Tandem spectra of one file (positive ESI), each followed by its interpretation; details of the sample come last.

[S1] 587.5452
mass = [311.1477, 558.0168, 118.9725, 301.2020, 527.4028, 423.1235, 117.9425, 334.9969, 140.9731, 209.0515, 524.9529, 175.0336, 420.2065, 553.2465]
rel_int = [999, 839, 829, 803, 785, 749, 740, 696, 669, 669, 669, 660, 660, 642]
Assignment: Tentative composition C36H72N2NaO2+. Another ion of the same compound would help confirm this. Much of the strong signal is not assigned to this ion. Retention time: 10.5 min.

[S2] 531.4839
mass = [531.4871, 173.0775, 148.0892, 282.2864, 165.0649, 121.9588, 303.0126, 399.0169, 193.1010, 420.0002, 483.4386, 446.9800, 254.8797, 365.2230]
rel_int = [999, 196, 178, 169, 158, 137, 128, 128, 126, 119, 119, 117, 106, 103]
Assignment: Composition C32H64N2NaO2+; not identified further. Another ion of the same compound would help confirm this. Retention time: 9.7 min.

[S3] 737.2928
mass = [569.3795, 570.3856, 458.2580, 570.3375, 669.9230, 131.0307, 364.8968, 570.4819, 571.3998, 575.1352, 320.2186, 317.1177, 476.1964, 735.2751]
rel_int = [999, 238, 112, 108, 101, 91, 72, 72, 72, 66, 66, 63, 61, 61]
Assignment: No formula scored well. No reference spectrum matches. Retention time: 9.9 min.

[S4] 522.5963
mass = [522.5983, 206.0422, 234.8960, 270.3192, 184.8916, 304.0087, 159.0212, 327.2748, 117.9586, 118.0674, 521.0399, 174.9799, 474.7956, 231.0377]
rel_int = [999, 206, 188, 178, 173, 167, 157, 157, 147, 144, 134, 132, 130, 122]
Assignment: Tentative composition C36H76N+. Much of the strong signal is not assigned to this ion. Retention time: 10.3 min.

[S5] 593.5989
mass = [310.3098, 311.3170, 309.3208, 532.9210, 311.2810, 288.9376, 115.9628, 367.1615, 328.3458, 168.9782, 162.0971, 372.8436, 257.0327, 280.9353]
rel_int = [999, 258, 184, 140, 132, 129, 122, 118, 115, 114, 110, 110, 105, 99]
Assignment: Likely formula C38H76N2O2 ([M+H]+, ion C38H77N2O2+). Retention time: 10.1 min.
Ranked candidates for C38H76N2O2 [M+H]+: CCCCCCCCCCCCCCCCCC(=O)NCCNC(=O)CCCCCCCCCCCCCCCCC: 48%; CC(C)CCCCCCCCCCCCCCC(=O)NCCNC(=O)CCCCCCCCCCCCCCC(C)C: 8%; none of these: 44%
Peak assignments: 310.3098 = C20H40NO+

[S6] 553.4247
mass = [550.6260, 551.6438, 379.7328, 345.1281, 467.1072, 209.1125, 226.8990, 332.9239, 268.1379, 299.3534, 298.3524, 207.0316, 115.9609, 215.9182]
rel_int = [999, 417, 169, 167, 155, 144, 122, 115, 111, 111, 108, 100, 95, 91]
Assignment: Tentative composition C34H58NaO4+. Another ion of the same compound would help confirm this. Much of the strong signal is not assigned to this ion. Retention time: 10.3 min.

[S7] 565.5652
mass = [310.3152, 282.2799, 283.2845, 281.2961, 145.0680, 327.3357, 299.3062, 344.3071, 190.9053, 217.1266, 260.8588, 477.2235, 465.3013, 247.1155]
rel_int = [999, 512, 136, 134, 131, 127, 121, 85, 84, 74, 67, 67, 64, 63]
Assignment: Tentative composition C36H73N2O2+. Much of the strong signal is not assigned to this ion. Retention time: 9.8 min.

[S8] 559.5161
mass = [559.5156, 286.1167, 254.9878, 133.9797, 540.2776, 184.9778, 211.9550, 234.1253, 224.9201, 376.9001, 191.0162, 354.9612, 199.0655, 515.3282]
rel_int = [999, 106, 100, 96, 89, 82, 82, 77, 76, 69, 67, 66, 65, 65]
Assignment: Tentative composition C34H68N2NaO2+. Another ion of the same compound would help confirm this. Retention time: 10.9 min.

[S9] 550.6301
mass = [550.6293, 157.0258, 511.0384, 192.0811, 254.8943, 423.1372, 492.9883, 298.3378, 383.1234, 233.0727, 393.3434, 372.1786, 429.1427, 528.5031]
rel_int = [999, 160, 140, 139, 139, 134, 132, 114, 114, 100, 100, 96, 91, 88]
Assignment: Tentative composition C38H80N+. This scan alone may not settle the call. Retention time: 10.8 min.

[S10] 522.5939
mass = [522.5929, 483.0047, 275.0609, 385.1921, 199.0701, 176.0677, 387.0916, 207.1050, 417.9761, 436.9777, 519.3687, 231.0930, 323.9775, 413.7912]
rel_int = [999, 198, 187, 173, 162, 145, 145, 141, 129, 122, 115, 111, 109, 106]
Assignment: Tentative composition C36H76N+. This scan alone may not settle the call. Much of the strong signal is not assigned to this ion. Retention time: 10.8 min.

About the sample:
Species named by the depositors: Trachymyrmex septentrionalis
Acquired on: maXis
Method: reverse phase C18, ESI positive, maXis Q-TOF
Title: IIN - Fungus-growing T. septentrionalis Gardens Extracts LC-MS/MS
Tags: Trachymyrmex septentrionalis, Fungus-growing ants
